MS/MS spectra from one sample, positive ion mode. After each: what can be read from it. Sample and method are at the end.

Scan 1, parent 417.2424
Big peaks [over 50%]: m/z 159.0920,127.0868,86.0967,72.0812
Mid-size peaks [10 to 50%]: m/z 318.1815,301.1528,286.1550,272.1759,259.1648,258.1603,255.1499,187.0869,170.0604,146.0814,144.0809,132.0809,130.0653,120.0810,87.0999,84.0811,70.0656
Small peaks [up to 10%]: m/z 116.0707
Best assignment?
Low-mass fragments fit 159.0920 C10H11N2+, 146.0814 C6H12NO3+, 144.0809 C10H10N+, 132.0809 C9H10N+, 130.0653 C9H8N+, 116.0707 C5H10NO2+, 86.0967 C5H12N+, 84.0811 C5H10N+, 72.0812 C4H10N+, 70.0656 C4H8N+. Observed at 2.8 min.

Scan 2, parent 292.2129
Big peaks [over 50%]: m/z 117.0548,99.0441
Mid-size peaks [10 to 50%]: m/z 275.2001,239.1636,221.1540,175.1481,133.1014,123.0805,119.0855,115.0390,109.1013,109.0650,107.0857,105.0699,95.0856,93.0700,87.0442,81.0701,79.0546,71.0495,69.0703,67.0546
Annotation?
Tentatively the lipid FA 14:1;O3 (C14H26O5, [M+NH4]+). Observed at 2.9 min.
Annotated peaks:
  67.0546 C5H7+
  69.0703 C5H9+
  71.0495 C4H7O+
  79.0546 C6H7+
  81.0701 C6H9+
  87.0442 C4H7O2+
  93.0700 C7H9+
  95.0856 C7H11+
  99.0441 C5H7O2+
  105.0699 C8H9+
  107.0857 C8H11+
  109.0650 C7H9O+
  109.1013 C8H13+
  115.0390 C5H7O3+
  117.0548 C5H9O3+
  119.0855 C9H11+
  123.0805 C8H11O+
  133.1014 C10H13+
  175.1481 C13H19+
  221.1540 C14H21O2+ loss of H9NO3
  239.1636 C14H23O3+ loss of 2 H2O + NH3

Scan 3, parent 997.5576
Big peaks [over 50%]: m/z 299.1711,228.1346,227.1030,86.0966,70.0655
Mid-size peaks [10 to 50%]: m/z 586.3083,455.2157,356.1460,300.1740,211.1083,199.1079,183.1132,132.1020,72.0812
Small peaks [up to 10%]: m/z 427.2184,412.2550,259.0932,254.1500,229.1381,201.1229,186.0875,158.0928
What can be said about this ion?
Low-mass fragments fit 86.0966 C5H12N+, 72.0812 C4H10N+, 70.0655 C4H8N+. Observed at 2.9 min.

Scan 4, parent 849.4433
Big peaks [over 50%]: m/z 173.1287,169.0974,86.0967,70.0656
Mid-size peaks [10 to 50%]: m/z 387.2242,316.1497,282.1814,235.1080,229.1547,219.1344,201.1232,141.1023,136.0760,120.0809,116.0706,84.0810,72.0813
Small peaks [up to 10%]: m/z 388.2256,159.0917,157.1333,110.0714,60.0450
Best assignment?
Low-mass fragments fit 159.0917 C10H11N2+, 116.0706 C5H10NO2+, 86.0967 C5H12N+, 84.0810 C5H10N+, 72.0813 C4H10N+, 70.0656 C4H8N+. Observed at 3.0 min.

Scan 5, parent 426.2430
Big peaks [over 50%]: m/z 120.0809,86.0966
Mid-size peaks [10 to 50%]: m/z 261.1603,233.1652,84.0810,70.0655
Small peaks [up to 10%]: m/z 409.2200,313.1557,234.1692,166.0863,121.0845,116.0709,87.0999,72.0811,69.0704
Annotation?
Formula candidates: C21H36N3O4S+, score 0.67. Top candidate: [M+H]+ of C21H35N3O4S. Under C21H36N3O4S+: fragments: 261.1603 C15H21N2O2+, 233.1652 C14H21N2O+, 166.0863 C9H12NO2+, 116.0709 C5H10NO2+, 86.0966 C5H12N+, 84.0810 C5H10N+, 72.0811 C4H10N+, 70.0655 C4H8N+, 69.0704 C5H9+. Observed at 3.0 min.

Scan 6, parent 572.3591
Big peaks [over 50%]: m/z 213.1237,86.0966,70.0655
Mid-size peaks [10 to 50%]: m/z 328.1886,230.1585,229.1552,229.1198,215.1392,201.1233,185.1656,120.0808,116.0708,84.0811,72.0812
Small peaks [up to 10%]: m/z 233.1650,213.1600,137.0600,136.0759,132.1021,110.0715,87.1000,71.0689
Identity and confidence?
Low-mass fragments fit 116.0708 C5H10NO2+, 86.0966 C5H12N+, 84.0811 C5H10N+, 72.0812 C4H10N+, 70.0655 C4H8N+. Observed at 3.0 min.

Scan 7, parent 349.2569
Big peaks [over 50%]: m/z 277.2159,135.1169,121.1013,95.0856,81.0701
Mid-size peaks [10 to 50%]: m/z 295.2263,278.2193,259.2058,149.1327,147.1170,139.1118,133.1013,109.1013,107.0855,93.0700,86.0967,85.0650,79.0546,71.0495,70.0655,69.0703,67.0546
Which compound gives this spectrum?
Mass differences fit 3 H2O to 295.2263. Low-mass fragments fit 149.1327 C11H17+, 147.1170 C11H15+, 135.1169 C10H15+, 133.1013 C10H13+, 121.1013 C9H13+, 109.1013 C8H13+, 107.0855 C8H11+, 95.0856 C7H11+, 93.0700 C7H9+, 86.0967 C5H12N+, 81.0701 C6H9+, 79.0546 C6H7+, 71.0495 C4H7O+, 70.0655 C4H8N+, 69.0703 C5H9+, 67.0546 C5H7+. Observed at 3.1 min.

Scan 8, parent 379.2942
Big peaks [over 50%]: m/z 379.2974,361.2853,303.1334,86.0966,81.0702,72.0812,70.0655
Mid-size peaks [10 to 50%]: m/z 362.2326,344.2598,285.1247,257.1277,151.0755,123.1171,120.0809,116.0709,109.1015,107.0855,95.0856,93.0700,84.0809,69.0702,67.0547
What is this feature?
Formula candidates: C22H39N2O3+, score 0.85. Top candidate: [M+H]+ of C22H38N2O3. Under C22H39N2O3+: assigned ions: 361.2853 C22H37N2O2+, 344.2598 C22H34NO2+, 151.0755 C9H11O2+, 123.1171 C9H15+, 116.0709 C5H10NO2+, 109.1015 C8H13+, 107.0855 C8H11+, 95.0856 C7H11+, 93.0700 C7H9+, 86.0966 C5H12N+, 84.0809 C5H10N+, 81.0702 C6H9+, 72.0812 C4H10N+, 70.0655 C4H8N+, 69.0702 C5H9+, 67.0547 C5H7+. Mass differences fit H2O to 361.2853. Observed at 3.1 min.

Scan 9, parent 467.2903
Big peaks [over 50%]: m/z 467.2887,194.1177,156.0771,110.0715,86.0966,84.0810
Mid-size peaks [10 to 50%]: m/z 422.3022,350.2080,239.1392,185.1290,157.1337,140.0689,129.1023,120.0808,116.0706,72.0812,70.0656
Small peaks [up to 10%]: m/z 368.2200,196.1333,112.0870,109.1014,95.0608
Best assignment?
Low-mass fragments fit 116.0706 C5H10NO2+, 109.1014 C8H13+, 95.0608 C5H7N2+, 86.0966 C5H12N+, 84.0810 C5H10N+, 72.0812 C4H10N+, 70.0656 C4H8N+. Observed at 3.1 min.

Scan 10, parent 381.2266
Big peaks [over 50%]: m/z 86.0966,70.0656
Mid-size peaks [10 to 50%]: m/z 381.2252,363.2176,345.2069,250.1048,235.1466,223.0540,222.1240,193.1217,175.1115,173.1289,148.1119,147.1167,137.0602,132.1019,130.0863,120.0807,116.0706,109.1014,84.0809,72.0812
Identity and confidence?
Formula candidates: C22H29N4O2+, score 0.23. Mass differences fit H2O to 363.2176, 2 H2O to 345.2069. Low-mass fragments fit 148.1119 C10H14N+, 147.1167 C11H15+, 116.0706 C5H10NO2+, 109.1014 C8H13+, 86.0966 C5H12N+, 84.0809 C5H10N+, 72.0812 C4H10N+, 70.0656 C4H8N+. Observed at 3.1 min.

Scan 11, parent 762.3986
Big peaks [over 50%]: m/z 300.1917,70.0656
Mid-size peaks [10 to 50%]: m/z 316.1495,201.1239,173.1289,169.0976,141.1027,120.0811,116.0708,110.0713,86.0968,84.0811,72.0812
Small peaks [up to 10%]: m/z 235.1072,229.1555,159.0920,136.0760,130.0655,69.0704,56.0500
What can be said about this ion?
C43H52N7O6+; most likely C43H51N7O6 as [M+H]+. No structure assigned. Observed at 3.2 min.
Annotated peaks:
  56.0500 C3H6N+
  69.0704 C5H9+
  70.0656 C4H8N+
  72.0812 C4H10N+
  84.0811 C5H10N+
  86.0968 C5H12N+
  110.0713 C5H8N3+
  116.0708 C5H10NO2+
  130.0655 C9H8N+
  136.0760 C8H10NO+
  141.1027 C7H13N2O+
  159.0920 C10H11N2+
  169.0976 C8H13N2O2+
  173.1289 C8H17N2O2+
  201.1239 C9H17N2O3+
  229.1555 C11H21N2O3+
  235.1072 C12H15N2O3+

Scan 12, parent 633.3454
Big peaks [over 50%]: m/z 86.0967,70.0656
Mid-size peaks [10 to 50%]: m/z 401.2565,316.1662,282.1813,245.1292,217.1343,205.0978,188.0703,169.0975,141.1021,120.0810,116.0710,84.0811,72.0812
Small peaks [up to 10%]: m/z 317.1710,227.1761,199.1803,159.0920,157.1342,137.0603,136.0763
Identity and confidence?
Low-mass fragments fit 159.0920 C10H11N2+, 116.0710 C5H10NO2+, 86.0967 C5H12N+, 84.0811 C5H10N+, 72.0812 C4H10N+, 70.0656 C4H8N+. Observed at 3.3 min.

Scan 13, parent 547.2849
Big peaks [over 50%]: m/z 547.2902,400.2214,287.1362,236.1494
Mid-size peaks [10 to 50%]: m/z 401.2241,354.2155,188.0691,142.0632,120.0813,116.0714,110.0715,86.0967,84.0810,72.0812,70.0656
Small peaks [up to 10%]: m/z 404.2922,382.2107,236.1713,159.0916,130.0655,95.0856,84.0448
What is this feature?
Low-mass fragments fit 159.0916 C10H11N2+, 130.0655 C9H8N+, 116.0714 C5H10NO2+, 95.0856 C7H11+, 86.0967 C5H12N+, 84.0810 C5H10N+, 84.0448 C4H6NO+, 72.0812 C4H10N+, 70.0656 C4H8N+. Observed at 3.3 min.

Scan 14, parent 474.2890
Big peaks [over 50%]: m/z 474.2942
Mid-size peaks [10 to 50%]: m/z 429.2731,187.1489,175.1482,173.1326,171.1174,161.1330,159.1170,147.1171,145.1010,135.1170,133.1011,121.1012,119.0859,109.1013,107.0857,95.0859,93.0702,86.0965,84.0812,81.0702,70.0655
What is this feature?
Formula candidates: C24H44NO6S+, score 0.49. Low-mass fragments fit 173.1326 C13H17+, 171.1174 C13H15+, 161.1330 C12H17+, 159.1170 C12H15+, 147.1171 C11H15+, 145.1010 C11H13+, 135.1170 C10H15+, 133.1011 C10H13+, 121.1012 C9H13+, 119.0859 C9H11+, 109.1013 C8H13+, 107.0857 C8H11+, 95.0859 C7H11+, 93.0702 C7H9+, 86.0965 C5H12N+, 84.0812 C5H10N+, 81.0702 C6H9+, 70.0655 C4H8N+. Observed at 3.4 min.

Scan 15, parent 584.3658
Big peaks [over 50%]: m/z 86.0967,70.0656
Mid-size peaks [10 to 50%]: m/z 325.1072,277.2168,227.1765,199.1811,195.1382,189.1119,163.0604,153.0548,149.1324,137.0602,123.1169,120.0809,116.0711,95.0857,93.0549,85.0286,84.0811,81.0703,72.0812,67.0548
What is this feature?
Low-mass fragments fit 149.1324 C11H17+, 123.1169 C9H15+, 116.0711 C5H10NO2+, 95.0857 C7H11+, 93.0549 C3H9O3+, 86.0967 C5H12N+, 85.0286 C4H5O2+, 84.0811 C5H10N+, 81.0703 C6H9+, 72.0812 C4H10N+, 70.0656 C4H8N+, 67.0548 C5H7+. Observed at 3.4 min.

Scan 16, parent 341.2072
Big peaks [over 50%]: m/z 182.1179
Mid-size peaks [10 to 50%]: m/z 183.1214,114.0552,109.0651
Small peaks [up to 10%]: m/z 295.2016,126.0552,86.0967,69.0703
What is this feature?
C17H29N2O5+; most likely C17H28N2O5 as [M+H]+. No structure assigned. Class: Carboxylic acids and derivatives. This scan alone may not settle the call. Observed at 3.5 min.
Annotated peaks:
  69.0703 C5H9+
  86.0967 C5H12N+
  109.0651 C7H9O+
  114.0552 C5H8NO2+
  126.0552 C6H8NO2+
  182.1179 C10H16NO2+
  295.2016 C16H27N2O3+ loss of CH2O2

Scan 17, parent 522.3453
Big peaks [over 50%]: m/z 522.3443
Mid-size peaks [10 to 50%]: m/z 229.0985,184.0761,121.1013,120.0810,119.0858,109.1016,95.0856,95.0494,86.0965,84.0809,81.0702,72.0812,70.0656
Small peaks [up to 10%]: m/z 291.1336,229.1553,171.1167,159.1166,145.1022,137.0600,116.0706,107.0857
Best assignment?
Low-mass fragments fit 171.1167 C13H15+, 159.1166 C12H15+, 145.1022 C11H13+, 121.1013 C9H13+, 119.0858 C9H11+, 116.0706 C5H10NO2+, 109.1016 C8H13+, 107.0857 C8H11+, 95.0856 C7H11+, 86.0965 C5H12N+, 84.0809 C5H10N+, 81.0702 C6H9+, 72.0812 C4H10N+, 70.0656 C4H8N+. Observed at 3.5 min.

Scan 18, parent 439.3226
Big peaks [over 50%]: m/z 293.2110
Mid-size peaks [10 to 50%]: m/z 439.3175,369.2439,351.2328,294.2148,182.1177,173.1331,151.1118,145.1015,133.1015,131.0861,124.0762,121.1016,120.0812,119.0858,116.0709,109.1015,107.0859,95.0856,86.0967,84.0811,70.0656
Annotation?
Low-mass fragments fit 173.1331 C13H17+, 145.1015 C11H13+, 133.1015 C10H13+, 131.0861 C10H11+, 124.0762 C7H10NO+, 121.1016 C9H13+, 119.0858 C9H11+, 116.0709 C5H10NO2+, 109.1015 C8H13+, 107.0859 C8H11+, 95.0856 C7H11+, 86.0967 C5H12N+, 84.0811 C5H10N+, 70.0656 C4H8N+. Observed at 3.5 min.

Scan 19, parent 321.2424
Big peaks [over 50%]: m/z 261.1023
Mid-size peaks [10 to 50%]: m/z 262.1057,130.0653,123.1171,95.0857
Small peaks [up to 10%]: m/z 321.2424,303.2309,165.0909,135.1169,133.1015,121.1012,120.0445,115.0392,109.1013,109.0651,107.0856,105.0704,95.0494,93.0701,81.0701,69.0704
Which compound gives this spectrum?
The ion is C20H33O3+. Some main peaks are unassigned, so the spectrum may be mixed. Observed at 3.5 min.

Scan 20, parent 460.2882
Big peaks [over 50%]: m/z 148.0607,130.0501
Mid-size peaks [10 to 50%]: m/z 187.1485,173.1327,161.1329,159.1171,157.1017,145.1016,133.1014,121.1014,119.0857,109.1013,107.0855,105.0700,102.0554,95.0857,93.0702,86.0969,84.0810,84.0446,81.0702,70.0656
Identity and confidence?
Ion formula probably C23H42NO8+. Observed at 3.6 min.
Annotated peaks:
  70.0656 C4H8N+
  81.0702 C6H9+
  84.0446 C4H6NO+
  84.0810 C5H10N+
  86.0969 C5H12N+
  93.0702 C7H9+
  95.0857 C7H11+
  102.0554 C4H8NO2+
  105.0700 C8H9+
  107.0855 C8H11+
  109.1013 C8H13+
  119.0857 C9H11+
  121.1014 C9H13+
  130.0501 C5H8NO3+
  133.1014 C10H13+
  145.1016 C11H13+
  148.0607 C5H10NO4+
  157.1017 C12H13+
  159.1171 C12H15+
  161.1329 C12H17+
  173.1327 C13H17+
  187.1485 C14H19+

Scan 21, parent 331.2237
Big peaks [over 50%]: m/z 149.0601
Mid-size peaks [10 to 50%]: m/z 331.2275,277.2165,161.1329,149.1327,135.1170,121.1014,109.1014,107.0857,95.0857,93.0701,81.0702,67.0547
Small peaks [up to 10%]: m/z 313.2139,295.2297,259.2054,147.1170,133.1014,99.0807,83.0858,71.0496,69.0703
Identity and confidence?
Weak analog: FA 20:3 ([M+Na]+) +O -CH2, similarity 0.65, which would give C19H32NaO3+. Formula candidates: C19H32NaO3+, score 0.43; C16H31N2O5+, score 0.42. Low-mass fragments fit 161.1329 C12H17+, 149.1327 C11H17+, 147.1170 C11H15+, 135.1170 C10H15+, 133.1014 C10H13+, 121.1014 C9H13+, 109.1014 C8H13+, 107.0857 C8H11+, 95.0857 C7H11+, 93.0701 C7H9+, 83.0858 C6H11+, 81.0702 C6H9+, 71.0496 C4H7O+, 69.0703 C5H9+, 67.0547 C5H7+. Observed at 3.6 min.

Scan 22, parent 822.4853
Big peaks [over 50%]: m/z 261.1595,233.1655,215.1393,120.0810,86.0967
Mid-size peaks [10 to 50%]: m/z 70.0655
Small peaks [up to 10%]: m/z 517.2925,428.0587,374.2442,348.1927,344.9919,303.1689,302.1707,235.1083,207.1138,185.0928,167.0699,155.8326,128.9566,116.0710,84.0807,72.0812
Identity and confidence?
Low-mass fragments fit 86.0967 C5H12N+, 72.0812 C4H10N+, 70.0655 C4H8N+. Observed at 3.6 min.

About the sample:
Species: Mus musculus
MS platform: QExactive
Preparation in this study: Fecal pellets dried, homogenized, extracted with 50% methanol, resuspended in 50:50 methanol/water. UHPLC Kinetex C18 with water/acetonitrile 0.1% formic acid gradient, Q Exactive, positive mode, data-dependent MS2.
This injection: material: feces; strain: DBA/2J; time: 1 week
Study: Mouse Paroxetine administration
